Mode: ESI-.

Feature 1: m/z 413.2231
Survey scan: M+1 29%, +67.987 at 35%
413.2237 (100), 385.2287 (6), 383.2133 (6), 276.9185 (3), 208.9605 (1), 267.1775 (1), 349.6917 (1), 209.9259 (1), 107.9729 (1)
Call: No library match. No confident formula. Neutral losses: CO to 385.2287, CH2O to 383.2133. RT = 6.2 min Energy setting: 25.

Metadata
Sample origin: Homo sapiens
Mass spectrometer: ABI Sciex 6600 TripleTOF
Preparation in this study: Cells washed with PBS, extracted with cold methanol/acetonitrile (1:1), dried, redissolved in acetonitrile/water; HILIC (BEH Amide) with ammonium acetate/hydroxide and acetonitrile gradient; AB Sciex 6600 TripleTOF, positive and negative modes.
Material: Cultured cells
Strain: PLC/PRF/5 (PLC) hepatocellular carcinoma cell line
Genotype: circLARP2 knockout
Sample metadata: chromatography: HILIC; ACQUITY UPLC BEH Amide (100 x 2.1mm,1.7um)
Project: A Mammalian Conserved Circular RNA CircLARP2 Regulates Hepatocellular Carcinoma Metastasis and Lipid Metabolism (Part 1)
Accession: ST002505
